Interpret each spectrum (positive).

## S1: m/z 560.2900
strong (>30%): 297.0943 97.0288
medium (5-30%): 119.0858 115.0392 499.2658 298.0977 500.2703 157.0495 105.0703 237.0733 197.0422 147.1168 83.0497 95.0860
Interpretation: Ion C29H44NaO9+, likely [M+Na]+ of C29H44O9; structure open. The selected precursor is its M+1 isotope peak. Elutes at 363 s.

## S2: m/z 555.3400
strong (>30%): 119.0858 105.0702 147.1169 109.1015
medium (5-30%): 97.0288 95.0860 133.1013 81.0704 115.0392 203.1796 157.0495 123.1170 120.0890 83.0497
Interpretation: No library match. No confident formula. Small ions: 157.0495 C7H9O4+, 119.0858 C9H11+, 115.0392 C5H7O3+, 109.1015 C8H13+, 105.0702 C8H9+, 97.0288 C5H5O2+, 95.0860 C7H11+, 83.0497 C5H7O+, 81.0704 C6H9+. Elutes at 363 s.

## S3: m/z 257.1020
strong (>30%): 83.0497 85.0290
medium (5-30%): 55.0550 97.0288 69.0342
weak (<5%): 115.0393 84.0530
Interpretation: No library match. No confident formula. Small ions: 97.0288 C5H5O2+, 85.0290 C4H5O2+, 83.0497 C5H7O+. Elutes at 364 s.

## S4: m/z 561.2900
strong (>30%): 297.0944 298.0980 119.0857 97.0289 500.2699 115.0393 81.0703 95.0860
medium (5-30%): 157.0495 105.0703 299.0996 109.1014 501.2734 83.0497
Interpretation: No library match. No confident formula. Small ions: 157.0495 C7H9O4+, 119.0857 C9H11+, 115.0393 C5H7O3+, 109.1014 C8H13+, 105.0703 C8H9+, 97.0289 C5H5O2+, 95.0860 C7H11+, 83.0497 C5H7O+, 81.0703 C6H9+. Elutes at 364 s.

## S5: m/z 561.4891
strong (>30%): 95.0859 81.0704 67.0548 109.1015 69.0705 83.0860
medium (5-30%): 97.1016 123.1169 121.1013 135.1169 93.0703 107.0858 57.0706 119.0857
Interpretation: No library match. No confident formula. Small ions: 119.0857 C9H11+, 109.1015 C8H13+, 107.0858 C8H11+, 97.1016 C7H13+, 95.0859 C7H11+, 93.0703 C7H9+, 83.0860 C6H11+, 81.0704 C6H9+. Elutes at 365 s.

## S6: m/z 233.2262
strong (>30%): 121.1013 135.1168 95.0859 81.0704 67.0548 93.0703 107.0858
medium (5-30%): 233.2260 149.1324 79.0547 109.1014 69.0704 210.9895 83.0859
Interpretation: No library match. No confident formula. Small ions: 149.1324 C11H17+, 109.1014 C8H13+, 107.0858 C8H11+, 95.0859 C7H11+, 93.0703 C7H9+, 83.0859 C6H11+, 81.0704 C6H9+, 79.0547 C6H7+, 69.0704 C5H9+. Elutes at 379 s.

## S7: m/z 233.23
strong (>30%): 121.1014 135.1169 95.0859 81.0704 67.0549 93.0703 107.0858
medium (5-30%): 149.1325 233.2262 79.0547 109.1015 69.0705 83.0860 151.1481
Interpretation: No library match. No confident formula. Elutes at 385 s.

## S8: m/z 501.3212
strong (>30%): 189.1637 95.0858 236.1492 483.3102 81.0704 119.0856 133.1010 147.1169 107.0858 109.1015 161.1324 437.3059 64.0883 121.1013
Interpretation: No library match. No confident formula. Small ions: 161.1324 C12H17+, 119.0856 C9H11+, 109.1015 C8H13+, 107.0858 C8H11+, 95.0858 C7H11+, 81.0704 C6H9+. Elutes at 389 s.

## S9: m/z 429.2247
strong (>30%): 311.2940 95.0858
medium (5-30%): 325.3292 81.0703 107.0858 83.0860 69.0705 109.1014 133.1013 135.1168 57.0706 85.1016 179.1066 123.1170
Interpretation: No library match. No confident formula. Small ions: 109.1014 C8H13+, 107.0858 C8H11+, 95.0858 C7H11+, 85.1016 C6H13+, 83.0860 C6H11+, 81.0703 C6H9+, 69.0705 C5H9+. Elutes at 394 s.

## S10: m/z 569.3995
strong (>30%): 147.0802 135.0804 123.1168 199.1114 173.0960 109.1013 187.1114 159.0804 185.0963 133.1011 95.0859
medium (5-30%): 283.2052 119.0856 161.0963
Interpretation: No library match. No confident formula. Small ions: 147.0802 C10H11O+, 135.0804 C9H11O+, 119.0856 C9H11+, 109.1013 C8H13+, 95.0859 C7H11+. Elutes at 396 s.

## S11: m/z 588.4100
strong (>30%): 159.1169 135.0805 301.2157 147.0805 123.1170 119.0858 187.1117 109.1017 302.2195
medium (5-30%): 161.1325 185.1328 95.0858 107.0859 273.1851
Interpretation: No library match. No confident formula. Small ions: 161.1325 C12H17+, 159.1169 C12H15+, 135.0805 C9H11O+, 119.0858 C9H11+, 109.1017 C8H13+, 107.0859 C8H11+, 95.0858 C7H11+. Elutes at 396 s.

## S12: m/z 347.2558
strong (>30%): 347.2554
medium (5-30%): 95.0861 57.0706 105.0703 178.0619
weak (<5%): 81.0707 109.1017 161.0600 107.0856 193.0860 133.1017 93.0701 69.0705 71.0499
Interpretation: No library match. No confident formula. Small ions: 109.1017 C8H13+, 107.0856 C8H11+, 105.0703 C8H9+, 95.0861 C7H11+, 93.0701 C7H9+. Elutes at 398 s.

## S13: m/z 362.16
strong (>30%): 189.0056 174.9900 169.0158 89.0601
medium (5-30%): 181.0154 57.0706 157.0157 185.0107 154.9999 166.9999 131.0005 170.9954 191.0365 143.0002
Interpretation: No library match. No confident formula. Small ions: 89.0601 C4H9O2+. Elutes at 403 s.

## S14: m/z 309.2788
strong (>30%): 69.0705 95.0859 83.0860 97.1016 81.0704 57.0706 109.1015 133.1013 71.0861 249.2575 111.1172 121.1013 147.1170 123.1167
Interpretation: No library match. No confident formula. Small ions: 111.1172 C8H15+, 109.1015 C8H13+, 97.1016 C7H13+, 95.0859 C7H11+, 83.0860 C6H11+, 81.0704 C6H9+, 71.0861 C5H11+. Elutes at 405 s.

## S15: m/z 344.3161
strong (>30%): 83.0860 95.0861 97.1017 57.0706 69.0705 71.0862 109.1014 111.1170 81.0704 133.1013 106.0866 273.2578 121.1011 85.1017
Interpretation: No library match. No confident formula. Small ions: 111.1170 C8H15+, 109.1014 C8H13+, 106.0866 C4H12NO2+, 97.1017 C7H13+, 95.0861 C7H11+, 85.1017 C6H13+, 83.0860 C6H11+, 81.0704 C6H9+. Elutes at 406 s.

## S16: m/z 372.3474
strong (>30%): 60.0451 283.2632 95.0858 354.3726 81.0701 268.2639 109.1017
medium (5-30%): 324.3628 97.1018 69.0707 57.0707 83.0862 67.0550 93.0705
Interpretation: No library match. No confident formula. Small ions: 109.1017 C8H13+, 95.0858 C7H11+, 93.0705 C7H9+, 81.0701 C6H9+. Elutes at 406 s.

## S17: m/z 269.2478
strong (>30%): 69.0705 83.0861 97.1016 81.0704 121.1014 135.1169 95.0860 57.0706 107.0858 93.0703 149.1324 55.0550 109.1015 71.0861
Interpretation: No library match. No confident formula. Small ions: 109.1015 C8H13+, 97.1016 C7H13+, 95.0860 C7H11+, 83.0861 C6H11+, 81.0704 C6H9+, 71.0861 C5H11+. Elutes at 422 s.

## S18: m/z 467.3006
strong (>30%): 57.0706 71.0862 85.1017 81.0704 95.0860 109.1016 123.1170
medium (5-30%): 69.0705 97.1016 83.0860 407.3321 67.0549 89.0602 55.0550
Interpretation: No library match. No confident formula. Small ions: 109.1016 C8H13+, 97.1016 C7H13+, 95.0860 C7H11+, 89.0602 C4H9O2+, 85.1017 C6H13+, 83.0860 C6H11+, 81.0704 C6H9+. Elutes at 424 s.

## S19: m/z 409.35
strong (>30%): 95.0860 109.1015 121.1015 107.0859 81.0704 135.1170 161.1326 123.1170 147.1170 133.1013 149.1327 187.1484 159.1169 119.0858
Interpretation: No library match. No confident formula. Small ions: 161.1326 C12H17+, 159.1169 C12H15+, 149.1327 C11H17+, 119.0858 C9H11+, 109.1015 C8H13+, 107.0859 C8H11+, 95.0860 C7H11+, 81.0704 C6H9+. Elutes at 433 s.

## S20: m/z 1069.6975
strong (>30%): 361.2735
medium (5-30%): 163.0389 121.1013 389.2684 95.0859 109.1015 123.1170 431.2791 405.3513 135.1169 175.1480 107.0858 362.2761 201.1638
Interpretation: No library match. No confident formula. Small ions: 109.1015 C8H13+, 107.0858 C8H11+, 95.0859 C7H11+. Elutes at 434 s.

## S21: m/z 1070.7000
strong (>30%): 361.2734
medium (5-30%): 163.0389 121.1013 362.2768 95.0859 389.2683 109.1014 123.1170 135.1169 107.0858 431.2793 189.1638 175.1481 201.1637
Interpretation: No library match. No confident formula. Small ions: 109.1014 C8H13+, 107.0858 C8H11+, 95.0859 C7H11+. Elutes at 434 s.

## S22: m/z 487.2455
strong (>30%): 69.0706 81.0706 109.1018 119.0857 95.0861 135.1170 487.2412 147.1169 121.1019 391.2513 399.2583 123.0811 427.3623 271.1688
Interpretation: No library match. No confident formula. Small ions: 119.0857 C9H11+, 109.1018 C8H13+, 95.0861 C7H11+. Elutes at 434 s.

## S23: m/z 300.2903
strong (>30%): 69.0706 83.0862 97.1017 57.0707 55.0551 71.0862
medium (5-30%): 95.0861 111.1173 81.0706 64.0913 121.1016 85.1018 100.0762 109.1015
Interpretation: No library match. No confident formula. Small ions: 111.1173 C8H15+, 100.0762 C5H10NO+, 97.1017 C7H13+, 95.0861 C7H11+, 85.1018 C6H13+. Elutes at 442 s.

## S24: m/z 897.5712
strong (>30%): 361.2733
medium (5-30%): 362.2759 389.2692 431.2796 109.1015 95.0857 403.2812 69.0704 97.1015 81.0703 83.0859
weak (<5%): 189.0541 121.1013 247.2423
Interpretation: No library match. No confident formula. Small ions: 109.1015 C8H13+, 97.1015 C7H13+, 95.0857 C7H11+, 83.0859 C6H11+, 81.0703 C6H9+, 69.0704 C5H9+. Elutes at 445 s.

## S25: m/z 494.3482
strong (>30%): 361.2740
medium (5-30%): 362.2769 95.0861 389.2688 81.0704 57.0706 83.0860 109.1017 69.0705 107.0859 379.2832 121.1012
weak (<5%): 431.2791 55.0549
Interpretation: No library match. No confident formula. Small ions: 109.1017 C8H13+, 107.0859 C8H11+, 95.0861 C7H11+, 83.0860 C6H11+, 81.0704 C6H9+. Elutes at 445 s.

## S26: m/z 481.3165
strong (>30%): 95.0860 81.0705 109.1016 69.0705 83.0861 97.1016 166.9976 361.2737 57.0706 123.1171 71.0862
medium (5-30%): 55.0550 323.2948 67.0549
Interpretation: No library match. No confident formula. Small ions: 109.1016 C8H13+, 97.1016 C7H13+, 95.0860 C7H11+, 83.0861 C6H11+, 81.0705 C6H9+. Elutes at 455 s.

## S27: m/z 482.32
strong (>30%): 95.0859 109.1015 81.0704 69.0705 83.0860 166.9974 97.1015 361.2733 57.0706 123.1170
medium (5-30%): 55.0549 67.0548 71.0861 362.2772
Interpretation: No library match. No confident formula. Small ions: 109.1015 C8H13+, 97.1015 C7H13+, 95.0859 C7H11+, 83.0860 C6H11+, 81.0704 C6H9+, 71.0861 C5H11+, 67.0548 C5H7+. Elutes at 456 s.

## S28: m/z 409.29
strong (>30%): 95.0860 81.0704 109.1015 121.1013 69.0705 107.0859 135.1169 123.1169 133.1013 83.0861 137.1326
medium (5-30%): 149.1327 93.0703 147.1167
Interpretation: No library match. No confident formula. Small ions: 149.1327 C11H17+, 137.1326 C10H17+, 109.1015 C8H13+, 107.0859 C8H11+, 95.0860 C7H11+, 93.0703 C7H9+, 83.0861 C6H11+, 81.0704 C6H9+. Elutes at 461 s.

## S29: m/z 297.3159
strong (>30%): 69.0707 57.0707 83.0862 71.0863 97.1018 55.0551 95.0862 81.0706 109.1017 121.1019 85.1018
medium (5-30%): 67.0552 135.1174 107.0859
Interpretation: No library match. No confident formula. Small ions: 97.1018 C7H13+, 95.0862 C7H11+, 85.1018 C6H13+. Elutes at 471 s.

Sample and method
Species: Euphorbiaceae
Instrument: Q-Exactive Plus
Preparation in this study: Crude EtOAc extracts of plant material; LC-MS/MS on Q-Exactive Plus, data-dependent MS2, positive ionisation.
Method: Q-Exactive Plus, ddMS2, positive mode
Setting: New Caledonia
Extract: ethyl acetate
Material: plant crude extract
Project: New Caledonian Euphorbiaceae part2
